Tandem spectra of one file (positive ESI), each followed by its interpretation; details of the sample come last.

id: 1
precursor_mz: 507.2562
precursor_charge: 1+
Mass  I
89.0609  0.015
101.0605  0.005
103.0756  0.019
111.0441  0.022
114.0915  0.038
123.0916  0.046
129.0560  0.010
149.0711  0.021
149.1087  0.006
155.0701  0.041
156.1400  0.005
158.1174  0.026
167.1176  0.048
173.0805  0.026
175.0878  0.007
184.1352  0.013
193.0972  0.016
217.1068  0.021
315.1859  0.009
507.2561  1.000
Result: Ion formula C22H44KO10+; adduct and structure open. Another ion of the same compound would help confirm this. Elutes at 3.9 min.

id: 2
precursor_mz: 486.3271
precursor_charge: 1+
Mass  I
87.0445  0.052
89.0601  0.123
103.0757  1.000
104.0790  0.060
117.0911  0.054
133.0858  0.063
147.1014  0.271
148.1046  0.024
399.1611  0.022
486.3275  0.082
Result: Tentatively C=CCOCCOCCOCCOCCOCCOCCOCCOCCOCCOC (C22H44O10, [M+NH4]+). Likely class: Organooxygen compounds. Elutes at 3.9 min.
Ranked candidates for C22H44O10 [M+NH4]+: C=CCOCCOCCOCCOCCOCCOCCOCCOCCOCCOC (59%) | none of these (41%)
Peaks: 87.0445 C4H7O2+ | 89.0601 C4H9O2+ | 103.0757 C5H11O2+ | 117.0911 C6H13O2+ | 133.0858 C6H13O3+ | 147.1014 C7H15O3+ | 486.3275 C22H48NO10+ (precursor)

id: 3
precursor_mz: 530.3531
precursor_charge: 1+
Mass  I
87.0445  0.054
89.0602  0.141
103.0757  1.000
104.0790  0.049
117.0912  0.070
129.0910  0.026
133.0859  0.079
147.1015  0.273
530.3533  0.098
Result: Tentatively C=CCOCCOCCOCCOCCOCCOCCOCCOCCOCCOCCOC (C24H48O11, [M+NH4]+). Likely class: Organooxygen compounds. Elutes at 3.9 min.
Ranked candidates for C24H48O11 [M+NH4]+: C=CCOCCOCCOCCOCCOCCOCCOCCOCCOCCOCCOC (55%) | C=COCCCOCCOCCOCCOCCOCCOCCOCCOCCOCCOC (3%) | none of these (42%)
Peaks: 87.0445 C4H7O2+ | 89.0602 C4H9O2+ | 103.0757 C5H11O2+ | 117.0912 C6H13O2+ | 133.0859 C6H13O3+ | 147.1015 C7H15O3+ | 530.3533 C24H52NO11+ (precursor)

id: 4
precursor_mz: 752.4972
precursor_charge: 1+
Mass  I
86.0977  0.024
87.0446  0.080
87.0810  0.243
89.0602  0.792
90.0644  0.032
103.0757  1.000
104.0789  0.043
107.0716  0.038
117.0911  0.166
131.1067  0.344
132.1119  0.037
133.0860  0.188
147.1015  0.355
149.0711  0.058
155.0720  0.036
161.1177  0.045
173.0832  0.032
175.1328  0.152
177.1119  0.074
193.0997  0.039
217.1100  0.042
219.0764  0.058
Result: Likely formula C34H70O16 ([M+NH4]+, ion C34H74NO16+). Likely class: Organooxygen compounds. Elutes at 3.9 min.
Ranked candidates for C34H70O16 [M+NH4]+: CCCOCCOCCOCCOCCOCCOCCOCCOCCOCCOCCOCCOCCOCCOCCOCCOC (24%) | COCCOCCOCCOCCOCCOCCOCCOCCOCCOCCOCCOCCOCCOCCOCCOC(C)C (in silico) (5%) | none of these (71%)
Peaks: 87.0446 C4H7O2+ | 87.0810 C5H11O+ | 89.0602 C4H9O2+ | 103.0757 C5H11O2+ | 117.0911 C6H13O2+ | 131.1067 C7H15O2+ | 133.0860 C6H13O3+ | 147.1015 C7H15O3+ | 161.1177 C8H17O3+ | 175.1328 C9H19O3+ | 177.1119 C8H17O4+

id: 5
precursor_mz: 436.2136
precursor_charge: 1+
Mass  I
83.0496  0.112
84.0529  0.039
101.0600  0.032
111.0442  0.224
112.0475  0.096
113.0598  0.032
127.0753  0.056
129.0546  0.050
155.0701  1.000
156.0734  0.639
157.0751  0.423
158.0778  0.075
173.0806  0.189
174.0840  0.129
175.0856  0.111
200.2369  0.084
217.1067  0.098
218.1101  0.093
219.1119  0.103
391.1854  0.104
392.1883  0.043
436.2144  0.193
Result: Probably not a sample metabolite as such: magnesium adduct ion, MgC16H34N3O9+. Elutes at 4.1 min.

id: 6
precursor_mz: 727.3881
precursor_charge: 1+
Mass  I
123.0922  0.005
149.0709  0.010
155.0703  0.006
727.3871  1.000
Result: Best ion formula, uncertain: C32H64KO15+. Another ion of the same compound would help confirm this. Elutes at 4.0 min.

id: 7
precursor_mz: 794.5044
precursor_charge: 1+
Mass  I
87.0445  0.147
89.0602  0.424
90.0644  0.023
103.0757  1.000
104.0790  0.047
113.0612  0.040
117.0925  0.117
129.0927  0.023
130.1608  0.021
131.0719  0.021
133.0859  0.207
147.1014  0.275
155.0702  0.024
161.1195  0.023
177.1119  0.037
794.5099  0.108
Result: Best ion formula, uncertain: C36H76NO17+. Elutes at 4.1 min.
Ranked candidates for C36H72O17 [M+NH4]+: C=CCOCCOCCOCCOCCOCCOCCOCCOCCOCCOCCOCCOCCOCCOCCOCCOCCOC (39%) | C=COCCCOCCOCCOCCOCCOCCOCCOCCOCCOCCOCCOCCOCCOCCOCCOCCOC (6%) | none of these (55%)
Peaks: 87.0445 C4H7O2+ | 89.0602 C4H9O2+ | 103.0757 C5H11O2+ | 133.0859 C6H13O3+ | 147.1014 C7H15O3+ | 794.5099 C36H76NO17+ (precursor)

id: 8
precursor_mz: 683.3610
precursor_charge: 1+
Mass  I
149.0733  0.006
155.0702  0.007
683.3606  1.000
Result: Likely formula C30H60O14 ([M+K]+, ion C30H60KO14+). Another ion of the same compound would help confirm this. Elutes at 4.0 min.
Peaks: 149.0733 C8H14K+ | 683.3606 C30H60KO14+ (precursor)

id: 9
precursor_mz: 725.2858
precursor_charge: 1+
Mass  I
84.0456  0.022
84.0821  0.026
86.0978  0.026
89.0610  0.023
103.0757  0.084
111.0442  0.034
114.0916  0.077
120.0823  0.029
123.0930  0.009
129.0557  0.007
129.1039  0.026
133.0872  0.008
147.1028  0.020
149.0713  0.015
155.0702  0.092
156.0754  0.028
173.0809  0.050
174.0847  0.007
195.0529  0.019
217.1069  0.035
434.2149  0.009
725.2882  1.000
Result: Fragments with one fitting formula: 147.1028 C7H15O3+, 133.0872 C6H13O3+, 129.0557 C6H9O3+, 123.0930 C7H11N2+, 89.0610 C4H9O2+, 84.0456 C4H6NO+. Possible markers: 89.0610 (polyethylene glycol unit), 84.0456 (glutamate or glutamine fragment). Elutes at 3.9 min.

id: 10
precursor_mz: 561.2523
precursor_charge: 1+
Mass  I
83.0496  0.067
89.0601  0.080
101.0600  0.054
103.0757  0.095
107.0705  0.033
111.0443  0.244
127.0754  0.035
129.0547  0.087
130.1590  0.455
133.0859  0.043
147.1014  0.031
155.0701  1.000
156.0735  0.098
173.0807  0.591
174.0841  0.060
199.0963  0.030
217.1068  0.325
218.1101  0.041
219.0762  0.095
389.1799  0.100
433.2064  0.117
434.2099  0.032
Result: Likely formula C24H42O13 ([M+Na]+, ion C24H42NaO13+). Another ion of the same compound would help confirm this. Elutes at 4.1 min.
Peaks: 83.0496 C5H7O+ | 89.0601 C4H9O2+ | 101.0600 C5H9O2+ | 103.0757 C5H11O2+ | 111.0443 C6H7O2+ | 129.0547 C6H9O3+ | 133.0859 C6H13O3+ | 217.1068 C10H17O5+

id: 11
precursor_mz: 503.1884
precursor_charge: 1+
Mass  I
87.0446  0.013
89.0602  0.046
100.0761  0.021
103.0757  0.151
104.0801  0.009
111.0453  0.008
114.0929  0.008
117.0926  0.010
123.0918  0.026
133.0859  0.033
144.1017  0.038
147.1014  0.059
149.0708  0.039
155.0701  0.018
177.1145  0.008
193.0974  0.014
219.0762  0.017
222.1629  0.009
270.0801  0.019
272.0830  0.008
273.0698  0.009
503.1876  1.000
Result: Likely formula C21H36O11 ([M+K]+, ion C21H36KO11+). Another ion of the same compound would help confirm this. Elutes at 3.9 min.
Peaks: 87.0446 C4H7O2+ | 89.0602 C4H9O2+ | 103.0757 C5H11O2+ | 111.0453 C6H7O2+ | 133.0859 C6H13O3+ | 147.1014 C7H15O3+ | 270.0801 C18H15K+• | 273.0698 C17H14KO+ | 503.1876 C21H36KO11+ (precursor)

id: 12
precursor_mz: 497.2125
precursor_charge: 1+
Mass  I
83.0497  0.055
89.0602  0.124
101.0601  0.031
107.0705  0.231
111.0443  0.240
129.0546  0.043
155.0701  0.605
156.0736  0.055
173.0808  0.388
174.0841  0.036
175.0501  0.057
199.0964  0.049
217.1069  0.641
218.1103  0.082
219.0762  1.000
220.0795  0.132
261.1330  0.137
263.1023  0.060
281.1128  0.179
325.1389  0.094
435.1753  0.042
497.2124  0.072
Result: Probably not a sample metabolite as such: magnesium adduct ion, MgC17H37N4O9S+. Elutes at 4.0 min.

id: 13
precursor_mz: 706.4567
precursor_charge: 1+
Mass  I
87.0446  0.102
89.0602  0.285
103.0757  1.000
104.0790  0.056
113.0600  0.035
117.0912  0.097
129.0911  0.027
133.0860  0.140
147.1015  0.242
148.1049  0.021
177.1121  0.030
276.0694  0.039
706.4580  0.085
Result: Best ion formula, uncertain: C32H68NO15+. Elutes at 4.0 min.
Ranked candidates for C32H64O15 [M+NH4]+: C=CCOCCOCCOCCOCCOCCOCCOCCOCCOCCOCCOCCOCCOCCOCCOC (30%) | COCCOCCOCCOCCOCCOCCOCCOCCOCCOCCOCCOCCOCCOC1CCCCO1 (in silico) (3%) | C=C(C)OCCOCCOCCOCCOCCOCCOCCOCCOCCOCCOCCOCCOCCOCCOC (in silico) (3%) | none of these (64%)
Peaks: 87.0446 C4H7O2+ | 89.0602 C4H9O2+ | 103.0757 C5H11O2+ | 117.0912 C6H13O2+ | 133.0860 C6H13O3+ | 147.1015 C7H15O3+ | 706.4580 C32H68NO15+ (precursor)

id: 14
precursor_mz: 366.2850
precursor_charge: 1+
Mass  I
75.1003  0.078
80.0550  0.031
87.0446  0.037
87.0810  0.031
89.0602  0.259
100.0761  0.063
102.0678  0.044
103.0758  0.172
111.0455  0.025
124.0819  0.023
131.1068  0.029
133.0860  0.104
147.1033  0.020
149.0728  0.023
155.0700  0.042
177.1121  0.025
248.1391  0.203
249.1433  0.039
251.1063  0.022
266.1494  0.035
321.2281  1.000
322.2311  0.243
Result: Best ion formula, uncertain: C18H40NO6+. This spectrum alone may not be enough to confirm it. Elutes at 3.9 min.
Peaks: 89.0602 C4H9O2+ | 103.0758 C5H11O2+ | 133.0860 C6H13O3+ | 321.2281 C16H33O6+ (loss of C2H7N)

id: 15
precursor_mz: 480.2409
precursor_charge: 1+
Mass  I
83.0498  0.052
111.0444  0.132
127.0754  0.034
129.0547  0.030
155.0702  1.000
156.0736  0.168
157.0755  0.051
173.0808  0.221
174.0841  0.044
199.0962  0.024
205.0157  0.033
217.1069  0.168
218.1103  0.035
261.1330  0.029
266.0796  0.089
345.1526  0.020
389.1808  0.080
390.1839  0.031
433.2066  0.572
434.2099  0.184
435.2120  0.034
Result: Best ion formula, uncertain: C21H38NO11+. Elutes at 4.1 min.
Peaks: 83.0498 C5H7O+ | 111.0444 C6H7O2+ | 217.1069 C10H17O5+ | 389.1808 C18H29O9+ (loss of C3H9NO2) | 433.2066 C20H33O10+ (loss of CH5NO)

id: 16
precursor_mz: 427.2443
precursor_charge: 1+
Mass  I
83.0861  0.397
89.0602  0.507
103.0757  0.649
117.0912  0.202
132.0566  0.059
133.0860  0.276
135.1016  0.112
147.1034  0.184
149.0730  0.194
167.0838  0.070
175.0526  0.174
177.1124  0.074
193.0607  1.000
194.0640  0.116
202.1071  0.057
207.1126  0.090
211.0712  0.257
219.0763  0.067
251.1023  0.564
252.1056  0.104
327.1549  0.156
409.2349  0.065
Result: Best ion formula, uncertain: C21H35N2O7+. Elutes at 4.0 min.
Peaks: 83.0861 C6H11+ | 89.0602 C4H9O2+ | 103.0757 C5H11O2+ | 117.0912 C6H13O2+ | 133.0860 C6H13O3+ | 135.1016 C6H15O3+ | 177.1124 C8H17O4+ | 193.0607 C9H9N2O3+ | 202.1071 C9H16NO4+ | 207.1126 C11H15N2O2+ | 211.0712 C9H11N2O4+ | 219.0763 C11H11N2O3+ | 251.1023 C12H15N2O4+ (loss of C9H20O3) | 327.1549 C15H23N2O6+ (loss of C6H12O) | 409.2349 C21H33N2O6+ (loss of H2O)

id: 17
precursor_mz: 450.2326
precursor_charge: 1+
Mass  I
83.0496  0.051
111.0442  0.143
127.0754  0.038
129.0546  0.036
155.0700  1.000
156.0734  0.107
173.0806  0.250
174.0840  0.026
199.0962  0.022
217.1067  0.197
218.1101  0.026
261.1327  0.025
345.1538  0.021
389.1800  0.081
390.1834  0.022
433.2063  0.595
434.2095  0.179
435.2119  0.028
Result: Likely 1,4,7,14,17,20-hexaoxacyclohexacosane-8,13,21,26-tetrone, O=C1CCCCC(=O)OCCOCCOC(=O)CCCCC(=O)OCCOCCO1 (C20H32O10, [M+NH4]+). Likely class: Carboxylic acids and derivatives. Elutes at 4.0 min.
Ranked candidates for C20H32O10 [M+NH4]+: 1,4,7,14,17,20-hexaoxacyclohexacosane-8,13,21,26-tetrone, O=C1CCCCC(=O)OCCOCCOC(=O)CCCCC(=O)OCCOCCO1 (74%) | none of these (26%)
Peaks: 83.0496 C5H7O+ | 111.0442 C6H7O2+ | 217.1067 C10H17O5+ | 389.1800 C18H29O9+ (loss of C2H7NO) | 433.2063 C20H33O10+ (loss of NH3)

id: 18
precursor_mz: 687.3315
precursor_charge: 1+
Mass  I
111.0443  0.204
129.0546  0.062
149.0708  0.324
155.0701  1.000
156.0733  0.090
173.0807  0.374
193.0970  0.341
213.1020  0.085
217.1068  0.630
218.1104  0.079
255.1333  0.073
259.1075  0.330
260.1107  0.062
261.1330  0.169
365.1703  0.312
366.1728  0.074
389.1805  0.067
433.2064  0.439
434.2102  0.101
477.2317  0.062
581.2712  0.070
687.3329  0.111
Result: Best ion formula, uncertain: C32H51N2O14+. Elutes at 3.9 min.
Peaks: 111.0443 C6H7O2+ | 129.0546 C6H9O3+ | 149.0708 C8H9N2O+ | 193.0970 C10H13N2O2+ | 213.1020 C13H13N2O+ | 217.1068 C10H17O5+ | 255.1333 C12H19N2O4+ | 259.1075 C14H15N2O3+ | 261.1330 C12H21O6+ | 365.1703 C18H25N2O6+ | 389.1805 C18H29O9+ | 581.2712 C28H41N2O11+ (loss of C4H10O3) | 687.3329 C32H51N2O14+ (precursor)

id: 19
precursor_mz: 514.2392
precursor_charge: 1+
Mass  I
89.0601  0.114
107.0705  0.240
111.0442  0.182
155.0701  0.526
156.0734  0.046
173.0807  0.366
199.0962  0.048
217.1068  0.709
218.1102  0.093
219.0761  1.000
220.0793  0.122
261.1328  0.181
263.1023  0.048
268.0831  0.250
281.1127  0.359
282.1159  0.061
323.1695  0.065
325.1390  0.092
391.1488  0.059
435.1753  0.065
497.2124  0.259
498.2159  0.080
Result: Best ion formula, uncertain: C23H36N3O10+. Elutes at 4.0 min.
Peaks: 89.0601 C4H9O2+ | 107.0705 C4H11O3+ | 111.0442 C6H7O2+ | 199.0962 C10H15O4+ | 217.1068 C10H17O5+ | 219.0761 C11H11N2O3+ | 261.1328 C12H21O6+ | 263.1023 C13H15N2O4+ | 268.0831 C12H14NO6+ | 281.1127 C13H17N2O5+ | 323.1695 C14H27O8+ (loss of C9H9N3O2) | 325.1390 C15H21N2O6+ (loss of C8H15NO4) | 435.1753 C21H27N2O8+ (loss of C2H9NO2) | 497.2124 C23H33N2O10+ (loss of NH3)

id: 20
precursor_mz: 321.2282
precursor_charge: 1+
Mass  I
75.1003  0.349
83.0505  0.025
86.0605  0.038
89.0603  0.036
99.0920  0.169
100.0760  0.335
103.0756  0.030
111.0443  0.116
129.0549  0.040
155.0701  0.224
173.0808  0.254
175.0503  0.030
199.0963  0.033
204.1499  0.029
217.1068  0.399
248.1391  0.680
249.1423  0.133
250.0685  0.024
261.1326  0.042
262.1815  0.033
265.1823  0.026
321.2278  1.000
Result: Tentatively CCN(CC)C(=O)Nc1ccc(C)c(NC(=O)N(CC)CC)c1 or a related isomer (C17H28N4O2, [M+H]+). Elutes at 3.9 min.
Ranked candidates for C17H28N4O2 [M+H]+: CCN(CC)C(=O)Nc1ccc(C)c(NC(=O)N(CC)CC)c1 (31%) | CCN(CC)C(=O)Nc1cccc(NC(=O)N(CC)CC)c1C (4%) | none of these (65%)
Peaks: 86.0605 C4H8NO+ | 99.0920 C5H11N2+ | 100.0760 C5H10NO+ | 103.0756 C5H11O2+ | 111.0443 C6H7O2+ | 175.0503 C9H7N2O2+ (loss of C8H22N2) | 204.1499 C12H18N3+ (loss of C5H11NO2) | 248.1391 C13H18N3O2+ (loss of C4H11N) | 262.1815 C16H24NO2+ (loss of CH5N3) | 321.2278 C17H29N4O2+ (precursor)

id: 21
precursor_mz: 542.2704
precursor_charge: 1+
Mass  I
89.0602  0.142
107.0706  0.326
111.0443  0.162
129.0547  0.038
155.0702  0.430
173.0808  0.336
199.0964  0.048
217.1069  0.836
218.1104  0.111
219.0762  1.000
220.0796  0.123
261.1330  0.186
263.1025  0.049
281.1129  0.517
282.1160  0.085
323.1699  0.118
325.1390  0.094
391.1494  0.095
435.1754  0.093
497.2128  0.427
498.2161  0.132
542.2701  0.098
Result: Mass differences fit C2H7N to 497.2128. Fragments with one fitting formula: 107.0706 C4H11O3+, 89.0602 C4H9O2+. Elutes at 3.9 min.

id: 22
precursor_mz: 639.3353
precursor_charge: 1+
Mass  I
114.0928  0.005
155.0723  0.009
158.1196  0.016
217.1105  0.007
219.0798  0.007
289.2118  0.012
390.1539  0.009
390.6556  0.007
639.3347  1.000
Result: Ion formula C28H56KO13+; adduct and structure open. Another ion of the same compound would help confirm this. Elutes at 4.0 min.

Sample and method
Source: Homo sapiens
Mass spectrometer: Q Exactive
Study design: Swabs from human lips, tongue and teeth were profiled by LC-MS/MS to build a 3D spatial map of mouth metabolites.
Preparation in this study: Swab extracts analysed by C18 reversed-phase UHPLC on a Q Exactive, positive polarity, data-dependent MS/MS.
Material: mouth swab
Method: C18 RP-UHPLC, Q Exactive, positive mode
Title: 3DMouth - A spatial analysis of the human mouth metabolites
